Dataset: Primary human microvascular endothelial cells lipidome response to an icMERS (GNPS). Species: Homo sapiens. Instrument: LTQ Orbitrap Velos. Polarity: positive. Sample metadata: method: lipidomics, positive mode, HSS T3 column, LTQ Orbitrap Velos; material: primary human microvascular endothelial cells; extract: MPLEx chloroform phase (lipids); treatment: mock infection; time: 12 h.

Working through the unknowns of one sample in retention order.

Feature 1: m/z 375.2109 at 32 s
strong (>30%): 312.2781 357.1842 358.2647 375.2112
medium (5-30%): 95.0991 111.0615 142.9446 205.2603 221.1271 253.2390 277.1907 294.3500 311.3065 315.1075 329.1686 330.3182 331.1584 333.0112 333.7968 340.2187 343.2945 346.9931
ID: Precursor loses C2H6O to 329.1686.

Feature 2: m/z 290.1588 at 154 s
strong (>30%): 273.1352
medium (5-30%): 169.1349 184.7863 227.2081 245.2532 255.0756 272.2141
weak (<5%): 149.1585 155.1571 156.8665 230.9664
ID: Best ion formula, uncertain: C13H24NO6+. A better scan would help confirm this.

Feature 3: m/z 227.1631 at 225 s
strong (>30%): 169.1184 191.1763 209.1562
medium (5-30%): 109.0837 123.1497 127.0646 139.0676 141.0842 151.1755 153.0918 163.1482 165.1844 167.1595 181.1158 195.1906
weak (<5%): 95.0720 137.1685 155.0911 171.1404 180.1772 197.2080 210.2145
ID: Best ion formula, uncertain: C13H23O3+. Some main peaks are unassigned, so the spectrum may be mixed.

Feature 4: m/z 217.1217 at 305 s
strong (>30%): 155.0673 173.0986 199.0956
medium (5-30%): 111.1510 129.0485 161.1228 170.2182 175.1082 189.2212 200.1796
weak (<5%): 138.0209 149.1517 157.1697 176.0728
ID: The ion is C14H17O2+. A better scan would help confirm this. Some main peaks are unassigned, so the spectrum may be mixed.

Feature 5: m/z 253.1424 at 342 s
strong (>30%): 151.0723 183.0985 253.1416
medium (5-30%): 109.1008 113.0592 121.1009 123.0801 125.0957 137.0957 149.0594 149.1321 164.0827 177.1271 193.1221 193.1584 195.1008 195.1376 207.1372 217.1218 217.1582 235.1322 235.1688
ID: The ion is C14H21O4+. Estimated probability 0.92.
Fragment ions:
- m/z 253.1416 C14H21O4+ (precursor)
- m/z 235.1322 C14H19O3+
- m/z 217.1218 C14H17O2+
- m/z 207.1372 C13H19O2+
- m/z 195.1376 C12H19O2+
- m/z 195.1008 C11H15O3+
- m/z 193.1221 C12H17O2+
- m/z 177.1271 C12H17O+
- m/z 164.0827 C10H12O2+•
- m/z 149.1321 C11H17+
- m/z 149.0594 C9H9O2+
- m/z 137.0957 C9H13O+
- m/z 125.0957 C8H13O+
- m/z 123.0801 C8H11O+
- m/z 121.1009 C9H13+
- m/z 113.0592 C6H9O2+
- m/z 109.1008 C8H13+

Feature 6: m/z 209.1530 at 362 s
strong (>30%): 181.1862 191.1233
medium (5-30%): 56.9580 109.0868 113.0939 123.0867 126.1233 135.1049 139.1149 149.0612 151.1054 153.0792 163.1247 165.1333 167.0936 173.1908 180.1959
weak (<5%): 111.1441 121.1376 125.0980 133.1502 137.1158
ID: The ion is C13H21O2+. A better scan would help confirm this. Some main peaks are unassigned, so the spectrum may be mixed.

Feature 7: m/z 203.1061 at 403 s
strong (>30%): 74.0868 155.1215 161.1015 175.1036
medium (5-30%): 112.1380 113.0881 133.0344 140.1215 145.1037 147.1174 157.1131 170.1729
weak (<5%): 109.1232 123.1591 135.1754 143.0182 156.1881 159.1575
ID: Best ion formula, uncertain: C13H15O2+. A better scan would help confirm this. Some main peaks are unassigned, so the spectrum may be mixed.

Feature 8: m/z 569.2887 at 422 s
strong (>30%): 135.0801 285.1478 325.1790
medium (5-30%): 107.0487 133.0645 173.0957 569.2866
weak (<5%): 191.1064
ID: [M+H]+ of C36H40O6; a weak lead is CC(C)(c1ccc(O)cc1)c1ccc(OCC(O)COc2ccc(C(C)(C)c3ccc(OCC4CO4)cc3)cc2)cc1 or something close to it. Class: Benzene and substituted derivatives. Estimated probability 0.51.
Chance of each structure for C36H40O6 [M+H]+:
- CC1(C)c2ccc(cc2)OCC(O)COc2ccc(cc2)C(C)(C)c2ccc(cc2)OCC(O)COc2ccc1cc2: 0.30
- CC(C)(c1ccc(O)cc1)c1ccc(OCC(O)COc2ccc(C(C)(C)c3ccc(OCC4CO4)cc3)cc2)cc1: 0.25
- none of these: 0.45
Fragment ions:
- m/z 569.2866 C36H41O6+ (precursor)
- m/z 325.1790 C21H25O3+
- m/z 285.1478 C18H21O3+
- m/z 173.0957 C12H13O+
- m/z 135.0801 C9H11O+
- m/z 133.0645 C9H9O+
- m/z 107.0487 C7H7O+

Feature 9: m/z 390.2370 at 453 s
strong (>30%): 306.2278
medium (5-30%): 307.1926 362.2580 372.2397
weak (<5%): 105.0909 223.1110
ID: The ion is C21H32N3O4+. A better scan would help confirm this. Estimated probability 0.90.
Fragment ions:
- m/z 306.2278 C18H30N2O2+•

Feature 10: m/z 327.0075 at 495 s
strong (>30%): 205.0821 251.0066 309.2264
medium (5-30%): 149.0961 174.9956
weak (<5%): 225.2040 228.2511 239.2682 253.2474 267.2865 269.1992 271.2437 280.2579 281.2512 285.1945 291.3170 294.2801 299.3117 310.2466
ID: The ion is C9H19Cl3O4P+. A better scan would help confirm this. Some main peaks are unassigned, so the spectrum may be mixed.

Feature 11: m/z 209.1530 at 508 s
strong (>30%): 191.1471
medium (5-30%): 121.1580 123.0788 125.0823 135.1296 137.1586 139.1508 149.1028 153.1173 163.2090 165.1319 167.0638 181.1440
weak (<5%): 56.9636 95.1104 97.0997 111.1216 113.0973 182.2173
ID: Best ion formula, uncertain: C13H21O2+. A better scan would help confirm this. Some main peaks are unassigned, so the spectrum may be mixed.

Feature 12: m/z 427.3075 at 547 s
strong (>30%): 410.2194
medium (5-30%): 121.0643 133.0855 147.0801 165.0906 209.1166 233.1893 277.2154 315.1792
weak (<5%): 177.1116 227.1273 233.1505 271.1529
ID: Low-mass fragments fit 133.0855 C6H13O3+, 121.0643 C8H9O+. Possible markers: 133.0855 (polyethylene glycol unit).

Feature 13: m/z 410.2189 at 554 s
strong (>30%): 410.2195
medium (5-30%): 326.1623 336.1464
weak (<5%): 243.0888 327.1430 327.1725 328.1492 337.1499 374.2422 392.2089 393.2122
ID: Best ion formula, uncertain: C21H33ClN3O3+. Estimated probability 0.57.
Fragment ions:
- m/z 410.2195 C21H33ClN3O3+ (precursor)
- m/z 392.2089 C21H31ClN3O2+
- m/z 374.2422 C21H32N3O3+
- m/z 336.1464 C17H23ClN3O2+
- m/z 327.1725 C18H28ClO3+
- m/z 326.1623 C16H25ClN3O2+
- m/z 243.0888 C11H16ClN2O2+

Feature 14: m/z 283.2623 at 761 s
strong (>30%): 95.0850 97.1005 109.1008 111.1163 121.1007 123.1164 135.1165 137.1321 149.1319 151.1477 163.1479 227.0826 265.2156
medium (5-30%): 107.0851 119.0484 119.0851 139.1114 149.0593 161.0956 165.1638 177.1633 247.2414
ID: Ion C18H35O2+, likely [M+H]+ of C18H34O2; structure open. Estimated probability 0.74.
Fragment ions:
- m/z 247.2414 C18H31+
- m/z 165.1638 C12H21+
- m/z 151.1477 C11H19+
- m/z 149.1319 C11H17+
- m/z 139.1114 C9H15O+
- m/z 137.1321 C10H17+
- m/z 135.1165 C10H15+
- m/z 123.1164 C9H15+
- m/z 121.1007 C9H13+
- m/z 119.0851 C9H11+
- m/z 111.1163 C8H15+
- m/z 109.1008 C8H13+
- m/z 107.0851 C8H11+
- m/z 97.1005 C7H13+
- m/z 95.0850 C7H11+

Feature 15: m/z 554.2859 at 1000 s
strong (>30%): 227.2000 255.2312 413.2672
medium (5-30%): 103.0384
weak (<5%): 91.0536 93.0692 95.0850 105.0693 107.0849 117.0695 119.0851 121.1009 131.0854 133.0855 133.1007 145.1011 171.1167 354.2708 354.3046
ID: Precursor loses C2H8NO4P to 413.2672. Low-mass fragments fit 103.0384 C4H7O3+.
